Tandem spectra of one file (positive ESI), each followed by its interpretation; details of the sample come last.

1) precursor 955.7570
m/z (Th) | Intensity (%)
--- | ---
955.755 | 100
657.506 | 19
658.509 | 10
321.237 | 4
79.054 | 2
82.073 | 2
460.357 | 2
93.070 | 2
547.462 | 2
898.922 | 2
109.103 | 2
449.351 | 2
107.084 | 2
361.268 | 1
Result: Ion formula probably C57H104NaO9+. Observed at 12.5 min.
Annotated peaks: 955.755: C57H104NaO9+ (precursor); 460.357: C29H48O4+•; 93.070: C7H9+; 79.054: C6H7+

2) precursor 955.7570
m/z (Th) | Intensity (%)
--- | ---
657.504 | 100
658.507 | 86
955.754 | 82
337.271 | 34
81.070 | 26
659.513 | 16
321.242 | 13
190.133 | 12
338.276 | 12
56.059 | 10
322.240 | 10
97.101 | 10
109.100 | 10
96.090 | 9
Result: Ion formula probably C57H104NaO9+. Observed at 12.5 min.
Annotated peaks: 955.754: C57H104NaO9+ (precursor); 657.504: C39H70NaO6+; 337.271: C19H38NaO3+; 109.100: C8H13+; 97.101: C7H13+; 81.070: C6H9+

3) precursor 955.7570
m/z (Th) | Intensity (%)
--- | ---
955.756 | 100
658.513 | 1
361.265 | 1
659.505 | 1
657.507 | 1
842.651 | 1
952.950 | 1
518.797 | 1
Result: Ion formula probably C57H104NaO9+. Observed at 12.5 min.
Annotated peaks: 955.756: C57H104NaO9+ (precursor); 659.505: C35H72NaO9+

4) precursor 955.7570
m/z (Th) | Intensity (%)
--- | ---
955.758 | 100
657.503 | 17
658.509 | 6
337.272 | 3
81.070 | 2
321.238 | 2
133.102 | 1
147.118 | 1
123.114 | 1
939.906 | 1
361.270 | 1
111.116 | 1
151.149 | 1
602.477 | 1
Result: Ion formula probably C57H104NaO9+. Observed at 12.5 min.
Annotated peaks: 955.758: C57H104NaO9+ (precursor); 657.503: C39H70NaO6+; 361.270: C21H38NaO3+; 147.118: C11H15+; 133.102: C10H13+; 111.116: C8H15+; 81.070: C6H9+

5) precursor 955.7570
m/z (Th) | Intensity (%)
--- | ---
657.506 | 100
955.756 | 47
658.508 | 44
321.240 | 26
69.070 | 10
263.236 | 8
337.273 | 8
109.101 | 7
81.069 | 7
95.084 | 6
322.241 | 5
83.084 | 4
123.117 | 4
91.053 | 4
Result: Ion formula probably C57H104NaO9+. Observed at 12.5 min.
Annotated peaks: 955.756: C57H104NaO9+ (precursor); 321.240: C18H34NaO3+; 123.117: C9H15+; 109.101: C8H13+; 81.069: C6H9+; 69.070: C5H9+

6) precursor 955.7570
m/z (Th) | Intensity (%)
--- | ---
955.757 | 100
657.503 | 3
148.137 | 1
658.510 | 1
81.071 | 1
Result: Ion formula probably C57H104NaO9+. Observed at 12.5 min.
Annotated peaks: 955.757: C57H104NaO9+ (precursor); 658.510: C39H71NaO6+•; 657.503: C39H70NaO6+; 81.071: C6H9+

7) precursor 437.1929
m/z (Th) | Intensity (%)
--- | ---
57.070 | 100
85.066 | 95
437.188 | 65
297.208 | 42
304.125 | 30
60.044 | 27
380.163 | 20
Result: By mass alone: 60.044 C2H6NO+, 57.070 C4H9+. No formula scored well. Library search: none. Observed at 12.5 min.

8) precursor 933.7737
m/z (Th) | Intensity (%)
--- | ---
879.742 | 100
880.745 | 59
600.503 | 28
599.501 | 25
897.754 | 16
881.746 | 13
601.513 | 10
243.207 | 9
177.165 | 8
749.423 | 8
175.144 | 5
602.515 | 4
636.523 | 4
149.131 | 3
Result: Ion formula probably C57H105O9+. Observed at 12.6 min.
Annotated peaks: 897.754: C57H101O7+ (2 H2O lost); 879.742: C57H99O6+ (3 H2O lost); 599.501: C39H67O4+; 177.165: C13H21+

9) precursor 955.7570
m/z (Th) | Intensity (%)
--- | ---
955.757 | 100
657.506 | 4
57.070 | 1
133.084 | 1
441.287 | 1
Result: Ion formula probably C57H104NaO9+. Observed at 12.6 min.
Annotated peaks: 955.757: C57H104NaO9+ (precursor); 57.070: C4H9+

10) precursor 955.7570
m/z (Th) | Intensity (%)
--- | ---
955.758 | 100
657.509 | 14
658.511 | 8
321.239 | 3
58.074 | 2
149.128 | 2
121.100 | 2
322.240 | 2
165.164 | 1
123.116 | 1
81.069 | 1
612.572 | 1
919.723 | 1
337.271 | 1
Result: Ion formula probably C57H104NaO9+. Observed at 12.6 min.
Annotated peaks: 955.758: C57H104NaO9+ (precursor); 658.511: C39H71NaO6+•; 337.271: C19H38NaO3+; 321.239: C18H34NaO3+; 165.164: C12H21+; 123.116: C9H15+; 81.069: C6H9+

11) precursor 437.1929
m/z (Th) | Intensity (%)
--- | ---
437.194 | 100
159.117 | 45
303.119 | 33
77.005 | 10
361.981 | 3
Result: Ion formula probably C24H30NaO6+. Observed at 12.6 min.
Annotated peaks: 437.194: C24H30NaO6+ (precursor); 303.119: C15H20NaO5+ (C9H10O lost); 159.117: C12H15+
Chance of each structure for C24H30O6 [M+Na]+: Dimethyldibenzylidene sorbitol, Cc1ccc(C2OC3COC(c4ccc(C)c(C)c4)OC3C(C(O)CO)O2)cc1C 18%; other 82%

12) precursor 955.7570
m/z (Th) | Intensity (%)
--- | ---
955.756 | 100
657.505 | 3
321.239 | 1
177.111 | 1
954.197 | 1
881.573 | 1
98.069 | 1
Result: Ion formula probably C57H104NaO9+. Observed at 12.6 min.
Annotated peaks: 955.756: C57H104NaO9+ (precursor); 657.505: C39H70NaO6+; 321.239: C18H34NaO3+

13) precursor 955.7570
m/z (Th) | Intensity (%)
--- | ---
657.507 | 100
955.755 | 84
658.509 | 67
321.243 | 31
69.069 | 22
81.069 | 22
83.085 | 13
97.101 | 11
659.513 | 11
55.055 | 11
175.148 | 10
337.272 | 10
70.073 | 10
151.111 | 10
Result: Ion formula probably C57H104NaO9+. Observed at 12.6 min.
Annotated peaks: 955.755: C57H104NaO9+ (precursor); 337.272: C19H38NaO3+; 321.243: C20H33O3+; 175.148: C13H19+; 151.111: C10H15O+; 97.101: C7H13+; 83.085: C6H11+; 81.069: C6H9+; 69.069: C5H9+; 55.055: C4H7+

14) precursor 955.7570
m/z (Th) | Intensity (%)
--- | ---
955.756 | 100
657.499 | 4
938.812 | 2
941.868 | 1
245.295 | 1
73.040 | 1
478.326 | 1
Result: The ion is C57H104NaO9+. A better scan would help confirm this. Observed at 12.6 min.

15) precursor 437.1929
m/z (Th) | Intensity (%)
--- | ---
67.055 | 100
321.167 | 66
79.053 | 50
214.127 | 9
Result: Tentatively Eplerenone, COC(=O)C1CC2=CC(=O)CCC2(C)C23OC2CC2(C)C(CCC24CCC(=O)O4)C13 (C24H30O6, [M+Na]+). Class: Steroids and steroid derivatives. A better scan would help confirm this. Observed at 12.6 min.
Annotated peaks: 321.167: C16H26NaO5+ (C8H4O lost); 79.053: C6H7+; 67.055: C5H7+
Chance of each structure for C24H30O6 [M+Na]+: Eplerenone, COC(=O)C1CC2=CC(=O)CCC2(C)C23OC2CC2(C)C(CCC24CCC(=O)O4)C13 60%; other 40%

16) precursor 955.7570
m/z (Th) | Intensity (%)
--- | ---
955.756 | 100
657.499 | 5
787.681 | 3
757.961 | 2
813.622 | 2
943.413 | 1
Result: Ion formula probably C57H104NaO9+. Observed at 12.6 min.

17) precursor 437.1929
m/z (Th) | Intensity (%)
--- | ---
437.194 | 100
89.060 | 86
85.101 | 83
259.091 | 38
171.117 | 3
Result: Ion formula probably C24H30NaO6+. A better scan would help confirm this. Observed at 12.7 min.
Annotated peaks: 437.194: C24H30NaO6+ (precursor); 85.101: C6H13+

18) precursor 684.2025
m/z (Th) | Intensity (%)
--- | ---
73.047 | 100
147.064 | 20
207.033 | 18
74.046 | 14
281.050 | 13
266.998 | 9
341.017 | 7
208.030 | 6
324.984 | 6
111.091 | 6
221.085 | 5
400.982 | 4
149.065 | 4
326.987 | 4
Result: Reads as siloxane background ion. Observed at 12.7 min.

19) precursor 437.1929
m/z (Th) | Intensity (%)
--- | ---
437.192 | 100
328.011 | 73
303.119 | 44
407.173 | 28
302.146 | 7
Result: Ion formula probably C24H30NaO6+. A better scan would help confirm this. Observed at 12.7 min.

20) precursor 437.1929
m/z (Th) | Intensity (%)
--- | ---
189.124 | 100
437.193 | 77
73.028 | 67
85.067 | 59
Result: Ion formula probably C24H30NaO6+. A better scan would help confirm this. Observed at 12.8 min.
Annotated peaks: 437.193: C24H30NaO6+ (precursor); 189.124: C11H18NaO+; 73.028: C3H5O2+

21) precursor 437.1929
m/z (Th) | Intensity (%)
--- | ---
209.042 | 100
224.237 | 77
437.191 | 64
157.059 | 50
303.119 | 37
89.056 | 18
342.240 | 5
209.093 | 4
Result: Ion formula probably C24H30NaO6+. A better scan would help confirm this. Observed at 12.9 min.

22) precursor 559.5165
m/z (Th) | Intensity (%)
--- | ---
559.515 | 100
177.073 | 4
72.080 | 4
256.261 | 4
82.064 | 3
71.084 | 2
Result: The ion is C34H68N2NaO2+. Another ion of the same compound would help confirm this. Observed at 13.0 min.

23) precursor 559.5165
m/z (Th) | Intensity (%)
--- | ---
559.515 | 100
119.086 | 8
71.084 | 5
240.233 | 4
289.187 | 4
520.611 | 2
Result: Ion C34H68N2NaO2+, likely [M+Na]+ of C34H68N2O2; structure open. Another ion of the same compound would help confirm this. Observed at 13.0 min.
Annotated peaks: 559.515: C34H68N2NaO2+ (precursor); 240.233: C15H30NO+; 119.086: C9H11+

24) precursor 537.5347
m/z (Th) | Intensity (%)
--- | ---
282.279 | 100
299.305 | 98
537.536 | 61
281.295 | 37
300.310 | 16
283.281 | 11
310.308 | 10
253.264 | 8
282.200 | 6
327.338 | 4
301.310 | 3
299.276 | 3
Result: [M+H]+ of C34H68N2O2; a weak lead is N-[2-(hexadecanoylamino)ethyl]hexadecanamide, CCCCCCCCCCCCCCCC(=O)NCCNC(=O)CCCCCCCCCCCCCCC or something close to it. Class: Fatty Acyls. Observed at 13.0 min.
Annotated peaks: 537.536: C34H69N2O2+ (precursor); 327.338: C20H43N2O+; 299.305: C18H39N2O+; 282.279: C18H36NO+; 281.295: C18H37N2+; 253.264: C16H33N2+
Chance of each structure for C34H68N2O2 [M+H]+: N-[2-(hexadecanoylamino)ethyl]hexadecanamide, CCCCCCCCCCCCCCCC(=O)NCCNC(=O)CCCCCCCCCCCCCCC 66%; other 34%

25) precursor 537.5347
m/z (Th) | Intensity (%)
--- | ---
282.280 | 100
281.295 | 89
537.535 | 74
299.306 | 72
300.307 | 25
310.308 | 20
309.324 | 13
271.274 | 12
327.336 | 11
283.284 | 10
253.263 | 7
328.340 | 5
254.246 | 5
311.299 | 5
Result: [M+H]+ of C34H68N2O2; a weak lead is N-[2-(hexadecanoylamino)ethyl]hexadecanamide, CCCCCCCCCCCCCCCC(=O)NCCNC(=O)CCCCCCCCCCCCCCC or something close to it. Class: Fatty Acyls. Observed at 13.0 min.
Annotated peaks: 537.535: C34H69N2O2+ (precursor); 327.336: C20H43N2O+; 299.306: C18H39N2O+; 282.280: C18H36NO+; 281.295: C18H37N2+; 271.274: C16H35N2O+; 253.263: C16H33N2+
Chance of each structure for C34H68N2O2 [M+H]+: N-[2-(hexadecanoylamino)ethyl]hexadecanamide, CCCCCCCCCCCCCCCC(=O)NCCNC(=O)CCCCCCCCCCCCCCC 65%; other 35%

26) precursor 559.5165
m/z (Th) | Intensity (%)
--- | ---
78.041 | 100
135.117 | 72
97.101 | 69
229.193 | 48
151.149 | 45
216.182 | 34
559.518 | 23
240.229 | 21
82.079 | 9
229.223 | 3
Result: By mass alone: 151.149 C11H19+, 135.117 C10H15+, 97.101 C7H13+. No formula scored well. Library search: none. Observed at 13.1 min.

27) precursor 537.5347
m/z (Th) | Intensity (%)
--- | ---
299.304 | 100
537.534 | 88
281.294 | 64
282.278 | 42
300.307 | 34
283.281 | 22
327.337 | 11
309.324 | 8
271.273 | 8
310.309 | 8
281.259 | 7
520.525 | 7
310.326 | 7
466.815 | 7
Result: [M+H]+ of C34H68N2O2; a weak lead is N-[2-(hexadecanoylamino)ethyl]hexadecanamide, CCCCCCCCCCCCCCCC(=O)NCCNC(=O)CCCCCCCCCCCCCCC or something close to it. Class: Fatty Acyls. Observed at 13.1 min.
Annotated peaks: 537.534: C34H69N2O2+ (precursor); 327.337: C20H43N2O+; 310.309: C20H40NO+; 299.304: C18H39N2O+; 282.278: C18H36NO+; 281.294: C18H37N2+; 281.259: C17H33N2O+; 271.273: C16H35N2O+
Chance of each structure for C34H68N2O2 [M+H]+: N-[2-(hexadecanoylamino)ethyl]hexadecanamide, CCCCCCCCCCCCCCCC(=O)NCCNC(=O)CCCCCCCCCCCCCCC 62%; other 38%

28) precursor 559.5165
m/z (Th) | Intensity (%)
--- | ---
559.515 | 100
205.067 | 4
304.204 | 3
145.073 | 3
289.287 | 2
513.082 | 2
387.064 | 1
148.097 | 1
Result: The ion is C34H68N2NaO2+. Another ion of the same compound would help confirm this. Observed at 13.1 min.

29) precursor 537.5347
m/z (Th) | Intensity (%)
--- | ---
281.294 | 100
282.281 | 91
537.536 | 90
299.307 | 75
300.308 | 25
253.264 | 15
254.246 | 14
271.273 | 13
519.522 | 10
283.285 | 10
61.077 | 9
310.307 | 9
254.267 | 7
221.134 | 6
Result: Ion C34H69N2O2+, likely [M+H]+ of C34H68N2O2; structure open. A better scan would help confirm this. Observed at 13.1 min.
Annotated peaks: 537.536: C34H69N2O2+ (precursor); 519.522: C34H67N2O+ (H2O lost); 299.307: C18H39N2O+; 281.294: C18H37N2+; 271.273: C16H35N2O+; 253.264: C16H33N2+
Chance of each structure for C34H68N2O2 [M+H]+: N-[2-(hexadecanoylamino)ethyl]hexadecanamide, CCCCCCCCCCCCCCCC(=O)NCCNC(=O)CCCCCCCCCCCCCCC 45%; other 55%

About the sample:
Species: Tunicata
MS platform: 6545 Q-TOF LC/MS
Preparation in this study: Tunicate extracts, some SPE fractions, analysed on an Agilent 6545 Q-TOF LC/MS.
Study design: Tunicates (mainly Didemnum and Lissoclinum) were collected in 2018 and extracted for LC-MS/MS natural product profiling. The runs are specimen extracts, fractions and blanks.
Method: Agilent 6545 Q-TOF LC/MS
Material: tunicate
Project: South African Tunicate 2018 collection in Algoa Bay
